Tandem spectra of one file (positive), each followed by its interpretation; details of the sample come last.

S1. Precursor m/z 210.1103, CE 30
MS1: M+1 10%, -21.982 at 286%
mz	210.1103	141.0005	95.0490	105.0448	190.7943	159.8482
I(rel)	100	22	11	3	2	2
Composition C9H17NNaO3+; not identified further. This ion alone may not settle the call. Retention time: 26 s.

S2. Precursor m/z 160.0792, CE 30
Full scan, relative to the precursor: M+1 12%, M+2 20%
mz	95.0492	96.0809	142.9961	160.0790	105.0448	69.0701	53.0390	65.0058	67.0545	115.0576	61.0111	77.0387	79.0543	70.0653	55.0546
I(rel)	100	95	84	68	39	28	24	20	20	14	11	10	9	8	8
[M+H]+ of C7H13NOS; a weak lead is 6-methylsulfinylhexanenitrile, C[S+]([O-])CCCCCC#N or something close to it. Estimated probability 0.51. Retention time: 27 s.
Possible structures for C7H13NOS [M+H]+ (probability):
6-methylsulfinylhexanenitrile, C[S+]([O-])CCCCCC#N 0.37
6-(methylthio)hexanenitrile oxide, CSCCCCCC#[N+][O-] 0.07
not listed 0.56
Peak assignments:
m/z 53.0390 C4H5+
m/z 55.0546 C4H7+
m/z 61.0111 C2H5S+ (loss of C5H9NO)
m/z 65.0058 CH5OS+ (loss of C6H9N)
m/z 67.0545 C5H7+ (loss of C2H7NOS)
m/z 69.0701 C5H9+ (loss of C2H5NOS)
m/z 70.0653 C4H8N+ (loss of C3H6OS)
m/z 77.0387 C6H5+ (loss of CH9NOS)
m/z 79.0543 C6H7+ (loss of CH7NOS)
m/z 95.0492 C6H7O+ (loss of CH7NS)
m/z 96.0809 C6H10N+ (loss of CH4OS)
m/z 115.0576 C6H11S+ (loss of CH3NO)
m/z 160.0790 C7H14NOS+ precursor

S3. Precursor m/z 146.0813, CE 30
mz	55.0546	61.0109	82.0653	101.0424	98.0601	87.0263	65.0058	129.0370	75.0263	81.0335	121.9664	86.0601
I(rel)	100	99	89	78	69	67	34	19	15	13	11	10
[M+H]+ of C6H11NO3; a weak lead is N-Isobutyrylglycine, CC(C)C(=O)NCC(=O)O or something close to it. The spectrum may be mixed. Retention time: 27 s.

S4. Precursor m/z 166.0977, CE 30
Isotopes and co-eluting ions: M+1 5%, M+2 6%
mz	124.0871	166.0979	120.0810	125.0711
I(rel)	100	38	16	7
C8H12N3O+; most likely C8H11N3O as [M+H]+. No structure assigned. Estimated probability 0.86. Retention time: 27 s.
Peak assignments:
m/z 124.0871 C6H10N3+ (loss of C2H2O)
m/z 125.0711 C6H9N2O+ (loss of C2H3N)
m/z 166.0979 C8H12N3O+ precursor

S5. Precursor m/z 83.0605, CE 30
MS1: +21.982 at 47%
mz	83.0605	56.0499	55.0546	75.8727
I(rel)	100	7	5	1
C4H7N2+; most likely C4H6N2 as [M+H]+. No structure assigned. Estimated probability 0.90. Retention time: 28 s.
Possible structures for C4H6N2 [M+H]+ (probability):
Fomepizole, Cc1cn[nH]c1 0.15
2-Methylimidazole, Cc1ncc[nH]1 0.04
1-Methylimidazole, Cn1ccnc1 0.03
not listed 0.78
Peak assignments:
m/z 56.0499 C3H6N+ (loss of HCN)
m/z 83.0605 C4H7N2+ precursor

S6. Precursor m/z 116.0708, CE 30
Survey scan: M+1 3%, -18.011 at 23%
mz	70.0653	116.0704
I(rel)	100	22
[M+H]+ of C5H9NO2; probably Proline, O=C(O)C1CCCN1 or a near isomer. Estimated probability 0.78. Retention time: 29 s.
Possible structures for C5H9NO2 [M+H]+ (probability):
Proline, O=C(O)C1CCCN1 0.43
2-(prop-1-enylamino)acetic acid, CC=CNCC(=O)O 0.03
not listed 0.54
Peak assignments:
m/z 70.0653 C4H8N+ (loss of CH2O2)
m/z 116.0704 C5H10NO2+ precursor

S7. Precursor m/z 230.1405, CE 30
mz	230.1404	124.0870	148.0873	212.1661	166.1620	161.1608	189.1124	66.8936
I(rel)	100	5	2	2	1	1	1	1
Composition C12H16N5+; not identified further. This scan alone may not settle the call. Estimated probability 0.98. Retention time: 29 s.
Peak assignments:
m/z 124.0870 C6H10N3+
m/z 148.0873 C8H10N3+ (loss of C4H6N2)
m/z 230.1404 C12H16N5+ precursor

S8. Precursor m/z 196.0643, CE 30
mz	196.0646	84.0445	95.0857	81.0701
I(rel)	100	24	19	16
Likely MES, O=S(=O)(O)CCN1CCOCC1 (C6H13NO4S, [M+H]+). This scan alone may not settle the call. Estimated probability 0.88. The spectrum may be mixed. Retention time: 29 s.
Possible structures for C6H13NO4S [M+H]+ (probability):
MES, O=S(=O)(O)CCN1CCOCC1 0.88
not listed 0.12
Peak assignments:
m/z 81.0701 C6H9+
m/z 84.0445 C4H6NO+
m/z 196.0646 C6H14NO4S+ precursor

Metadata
Sample origin: Arabidopsis thaliana
Instrument: Thermo Q Exactive HF hybrid Orbitrap
Material: plant tissue
Method: HILIC amide, positive mode
Data set: Arabidopsis Nit1 knockout metabolomics
Repository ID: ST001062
